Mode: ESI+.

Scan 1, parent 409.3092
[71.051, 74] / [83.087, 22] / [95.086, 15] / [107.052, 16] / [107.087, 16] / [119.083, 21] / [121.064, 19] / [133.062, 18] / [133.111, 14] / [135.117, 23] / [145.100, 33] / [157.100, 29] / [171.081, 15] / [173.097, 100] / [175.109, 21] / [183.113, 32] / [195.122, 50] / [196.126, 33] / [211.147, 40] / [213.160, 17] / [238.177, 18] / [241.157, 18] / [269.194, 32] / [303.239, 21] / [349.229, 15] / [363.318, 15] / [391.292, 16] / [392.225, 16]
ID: By mass alone: 107.087 C8H11+, 95.086 C7H11+, 83.087 C6H11+. No confident formula. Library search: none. tR 498 s.

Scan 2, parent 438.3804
[45.037, 14] / [89.061, 54] / [97.033, 5] / [107.052, 3] / [133.061, 6] / [133.086, 48] / [177.114, 8] / [181.085, 4] / [221.138, 7] / [239.150, 100] [C10H23O6+] / [266.284, 4] / [299.236, 16] / [321.284, 9] / [421.336, 5] / [421.357, 8]
ID: Ion C23H52NO6+, likely [M+NH4]+ of C23H48O6; structure open. Likely class: Organooxygen compounds. tR 499 s.
Candidates for C23H48O6 [M+NH4]+, with the chance of each: 0.24 2-[2-[2-[2-(2-tridecoxyethoxy)ethoxy]ethoxy]ethoxy]ethanol, CCCCCCCCCCCCCOCCOCCOCCOCCOCCO; 0.76 something else

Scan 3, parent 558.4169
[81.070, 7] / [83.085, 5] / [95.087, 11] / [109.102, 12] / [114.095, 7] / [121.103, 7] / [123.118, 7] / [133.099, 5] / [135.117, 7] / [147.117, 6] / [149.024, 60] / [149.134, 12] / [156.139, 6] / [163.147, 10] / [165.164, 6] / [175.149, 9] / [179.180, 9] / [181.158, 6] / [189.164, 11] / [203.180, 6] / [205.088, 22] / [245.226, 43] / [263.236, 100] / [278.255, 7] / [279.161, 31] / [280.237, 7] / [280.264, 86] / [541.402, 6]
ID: Candidate ion formulas, none certain: C34H56NO5+ (score 0.60, explains 88%). If C34H56NO5+: peaks explained: 280.264 C18H34NO+, 279.161 C16H23O4+, 263.236 C18H31O+, 245.226 C18H29+, 205.088 C12H13O3+, 203.180 C15H23+, 189.164 C14H21+, 181.158 C12H21O+, 179.180 C13H23+, 175.149 C13H19+, 165.164 C12H21+, 163.147 C12H19+, 156.139 C9H18NO+, 149.134 C11H17+, 149.024 C8H5O3+, 147.117 C11H15+, 135.117 C10H15+, 123.118 C9H15+, 109.102 C8H13+, 95.087 C7H11+, 83.085 C6H11+, 81.070 C6H9+. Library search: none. tR 499 s.

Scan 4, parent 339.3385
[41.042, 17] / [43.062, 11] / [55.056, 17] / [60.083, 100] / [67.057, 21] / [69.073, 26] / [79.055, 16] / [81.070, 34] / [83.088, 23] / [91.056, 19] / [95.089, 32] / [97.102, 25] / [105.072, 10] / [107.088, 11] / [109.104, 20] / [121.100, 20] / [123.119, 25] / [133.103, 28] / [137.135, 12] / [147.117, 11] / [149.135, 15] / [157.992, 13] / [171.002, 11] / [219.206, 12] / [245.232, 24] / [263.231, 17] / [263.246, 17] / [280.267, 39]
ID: Ion formula probably C21H43N2O+. This scan alone may not settle the call. Much of the strong signal is not assigned to this ion. tR 499 s.

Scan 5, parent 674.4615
[149.060, 3] / [163.114, 8] / [219.173, 6] [C15H23O+] / [267.124, 85] [C14H19O5+] / [302.247, 4] / [311.260, 8] [C19H35O3+] / [323.186, 100] [C18H27O5+] / [324.199, 3] / [329.276, 13] / [346.287, 5] / [351.246, 7] / [379.248, 5] [C22H35O5+] / [395.183, 27] / [395.212, 5] / [396.199, 6] [C20H30NO7+] / [415.174, 63] / [433.186, 38] [C23H29O8+] / [471.241, 58] / [489.250, 52] [C27H37O8+] / [527.294, 96] / [545.308, 98] [C31H45O8+] / [583.370, 19] / [601.369, 41] [C35H53O8+ loss of C4H11N] / [639.404, 4] / [639.429, 11] [C39H59O7+ loss of H2O + NH3] / [656.494, 5] / [657.439, 16] [C39H61O8+ loss of NH3] / [674.453, 13]
ID: [M+NH4]+ of C39H60O8; best candidate, uncertain: CC(C)(C)c1cc(CCC(=O)OCC(CO)(CO)COC(=O)CCc2cc(C(C)(C)C)c(O)c(C(C)(C)C)c2)cc(C(C)(C)C)c1O. Likely class: Benzene and substituted derivatives. tR 500 s.
Candidates for C39H60O8 [M+NH4]+, with the chance of each: 0.70 CC(C)(C)c1cc(CCC(=O)OCC(CO)(CO)COC(=O)CCc2cc(C(C)(C)C)c(O)c(C(C)(C)C)c2)cc(C(C)(C)C)c1O; 0.30 something else

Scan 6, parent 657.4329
[81.073, 6] / [83.048, 8] [C5H7O+] / [83.089, 6] / [119.091, 4] / [123.117, 7] [C9H15+] / [149.057, 4] / [163.115, 14] / [219.214, 16] / [237.229, 5] / [263.248, 4] / [267.122, 87] [C14H19O5+] / [280.264, 11] / [311.262, 23] / [323.187, 94] [C18H27O5+] / [329.267, 12] [C19H37O4+] / [377.300, 23] / [378.279, 13] / [415.176, 100] [C23H27O7+] / [433.167, 14] / [433.195, 34] / [457.327, 5] / [471.219, 33] / [471.252, 24] / [489.245, 19] [C27H37O8+] / [527.301, 95] [C31H43O7+] / [545.305, 53] / [583.336, 5] / [639.584, 17]
ID: Ion formula probably C39H61O8+. This ion alone may not settle the call. tR 500 s.

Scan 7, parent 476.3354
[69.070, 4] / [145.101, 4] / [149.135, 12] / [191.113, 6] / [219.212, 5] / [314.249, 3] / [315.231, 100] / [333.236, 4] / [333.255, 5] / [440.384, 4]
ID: The ion is C23H51KNO6+. This ion alone may not settle the call. tR 501 s.

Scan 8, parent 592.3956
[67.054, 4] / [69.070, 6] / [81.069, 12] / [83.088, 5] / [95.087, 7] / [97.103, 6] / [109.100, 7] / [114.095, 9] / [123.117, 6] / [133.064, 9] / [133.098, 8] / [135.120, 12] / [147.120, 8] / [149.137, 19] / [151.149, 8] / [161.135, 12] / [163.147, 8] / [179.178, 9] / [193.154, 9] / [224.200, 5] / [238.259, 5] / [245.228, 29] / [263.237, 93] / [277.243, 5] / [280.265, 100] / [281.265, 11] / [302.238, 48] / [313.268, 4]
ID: By mass alone: 151.149 C11H19+, 97.103 C7H13+, 95.087 C7H11+, 69.070 C5H9+. No confident formula. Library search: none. tR 501 s.

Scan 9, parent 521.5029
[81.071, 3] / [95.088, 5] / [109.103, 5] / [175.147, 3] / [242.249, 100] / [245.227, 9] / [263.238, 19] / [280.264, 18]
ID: Candidate ion formulas, none certain: C33H65N2O2+ (score 0.34, explains 81%). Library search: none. tR 502 s.

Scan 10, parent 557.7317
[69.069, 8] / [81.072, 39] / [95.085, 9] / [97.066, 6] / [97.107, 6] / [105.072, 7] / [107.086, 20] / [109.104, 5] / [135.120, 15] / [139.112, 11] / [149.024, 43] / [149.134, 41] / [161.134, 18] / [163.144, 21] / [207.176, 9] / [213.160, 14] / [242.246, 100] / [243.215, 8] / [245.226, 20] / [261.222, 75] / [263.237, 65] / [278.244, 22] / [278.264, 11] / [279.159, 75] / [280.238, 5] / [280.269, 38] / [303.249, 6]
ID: By mass alone: 149.134 C11H17+, 97.066 C6H9O+, 69.069 C5H9+. No confident formula. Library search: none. tR 502 s.

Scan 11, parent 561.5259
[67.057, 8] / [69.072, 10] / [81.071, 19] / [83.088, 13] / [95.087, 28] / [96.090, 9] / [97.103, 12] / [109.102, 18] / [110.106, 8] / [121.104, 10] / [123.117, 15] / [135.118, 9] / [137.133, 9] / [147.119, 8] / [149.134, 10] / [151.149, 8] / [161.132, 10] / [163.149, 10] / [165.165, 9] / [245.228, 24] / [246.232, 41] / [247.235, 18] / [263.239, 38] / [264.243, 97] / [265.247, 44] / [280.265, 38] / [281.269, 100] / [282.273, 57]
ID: Ion formula probably C36H67N2O2+. The selected precursor is its M+2 isotope peak. tR 503 s.

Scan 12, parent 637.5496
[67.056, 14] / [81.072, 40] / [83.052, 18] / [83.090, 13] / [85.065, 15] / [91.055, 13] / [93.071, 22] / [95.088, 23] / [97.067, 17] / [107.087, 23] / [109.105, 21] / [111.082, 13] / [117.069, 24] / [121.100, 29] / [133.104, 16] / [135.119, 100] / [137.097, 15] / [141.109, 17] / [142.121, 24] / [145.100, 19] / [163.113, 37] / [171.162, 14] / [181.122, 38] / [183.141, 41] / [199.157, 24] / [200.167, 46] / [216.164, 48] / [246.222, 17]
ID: Ion formula probably C38H73N2O5+. This scan alone may not settle the call. tR 503 s.

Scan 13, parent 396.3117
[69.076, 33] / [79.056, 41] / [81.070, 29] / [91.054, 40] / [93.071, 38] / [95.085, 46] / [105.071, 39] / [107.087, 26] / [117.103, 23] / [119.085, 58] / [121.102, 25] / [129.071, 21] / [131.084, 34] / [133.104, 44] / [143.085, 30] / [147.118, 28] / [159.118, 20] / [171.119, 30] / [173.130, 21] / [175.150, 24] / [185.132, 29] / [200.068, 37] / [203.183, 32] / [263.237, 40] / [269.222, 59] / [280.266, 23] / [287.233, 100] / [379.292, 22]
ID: The ion is C23H42NO4+. tR 504 s.

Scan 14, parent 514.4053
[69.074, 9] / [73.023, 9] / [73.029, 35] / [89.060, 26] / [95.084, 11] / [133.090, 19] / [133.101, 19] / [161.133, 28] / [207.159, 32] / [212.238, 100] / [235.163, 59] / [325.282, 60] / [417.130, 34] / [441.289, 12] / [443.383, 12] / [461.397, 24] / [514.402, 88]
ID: By mass alone: 89.060 C4H9O2+, 73.029 C3H5O2+. No confident formula. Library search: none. tR 504 s.

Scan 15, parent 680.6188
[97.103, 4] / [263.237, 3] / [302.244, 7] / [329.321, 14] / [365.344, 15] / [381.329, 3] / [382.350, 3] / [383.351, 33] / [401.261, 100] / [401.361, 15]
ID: Ion formula probably C42H82NO5+. Much of the strong signal is not assigned to this ion. tR 504 s.

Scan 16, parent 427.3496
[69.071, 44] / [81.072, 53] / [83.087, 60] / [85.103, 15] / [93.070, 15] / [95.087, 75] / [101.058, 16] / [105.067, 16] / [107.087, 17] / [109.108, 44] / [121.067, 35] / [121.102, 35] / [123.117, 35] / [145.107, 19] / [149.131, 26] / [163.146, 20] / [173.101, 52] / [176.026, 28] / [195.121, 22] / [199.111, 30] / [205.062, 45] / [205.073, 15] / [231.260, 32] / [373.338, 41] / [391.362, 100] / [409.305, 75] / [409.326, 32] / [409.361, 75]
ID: By mass alone: 123.117 C9H15+, 121.102 C9H13+, 107.087 C8H11+, 95.087 C7H11+, 83.087 C6H11+, 69.071 C5H9+. No confident formula. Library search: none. tR 505 s.

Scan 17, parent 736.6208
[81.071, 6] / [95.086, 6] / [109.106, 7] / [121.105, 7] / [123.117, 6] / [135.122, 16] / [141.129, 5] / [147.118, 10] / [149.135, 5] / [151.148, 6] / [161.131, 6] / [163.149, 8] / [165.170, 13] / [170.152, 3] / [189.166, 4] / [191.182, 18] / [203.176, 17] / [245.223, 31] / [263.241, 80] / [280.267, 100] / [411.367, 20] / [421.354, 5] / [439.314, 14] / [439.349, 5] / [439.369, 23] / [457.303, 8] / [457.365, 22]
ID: By mass alone: 163.149 C12H19+, 147.118 C11H15+, 95.086 C7H11+, 81.071 C6H9+. No confident formula. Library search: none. tR 505 s.

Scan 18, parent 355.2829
[55.059, 3] / [67.057, 25] / [69.071, 5] [C5H9+] / [79.055, 6] [C6H7+] / [81.071, 22] [C6H9+] / [83.086, 7] [C6H11+] / [91.055, 4] [C7H7+] / [93.070, 5] [C7H9+] / [95.085, 29] [C7H11+] / [97.064, 4] [C6H9O+] / [97.100, 4] [C7H13+] / [105.071, 6] [C8H9+] / [107.085, 12] [C8H11+] / [109.103, 12] / [111.086, 5] / [119.086, 7] [C9H11+] / [121.102, 9] [C9H13+] / [123.118, 7] [C9H15+] / [133.062, 4] / [137.136, 6] / [147.117, 7] [C11H15+] / [149.131, 4] [C11H17+] / [161.133, 5] [C12H17+] / [163.148, 6] [C12H19+] / [245.228, 13] [C18H29+] / [263.234, 18] / [337.275, 12] [C21H37O3+ loss of H2O] / [355.283, 100] [C21H39O4+ precursor]
ID: Ion C21H39O4+, likely [M+H]+ of C21H38O4; structure open. tR 506 s.

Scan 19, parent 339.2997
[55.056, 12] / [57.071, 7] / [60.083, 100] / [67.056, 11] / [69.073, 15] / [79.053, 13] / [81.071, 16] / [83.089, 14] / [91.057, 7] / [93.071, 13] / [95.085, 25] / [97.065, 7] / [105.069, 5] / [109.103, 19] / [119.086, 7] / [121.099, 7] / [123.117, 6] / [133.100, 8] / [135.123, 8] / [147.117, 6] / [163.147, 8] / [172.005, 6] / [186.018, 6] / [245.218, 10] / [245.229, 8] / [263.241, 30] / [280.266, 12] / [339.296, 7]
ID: Ion formula probably C20H39N2O2+. This ion alone may not settle the call. Much of the strong signal is not assigned to this ion. tR 507 s.

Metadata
Source given for the study: unidentified soil organisms
Acquired on: TripleTOF 5600
Method: positive mode, TripleTOF 5600
Material: soil
Project: Nitrogen deposition soil samples
Keywords: untargeted soil metabolomics
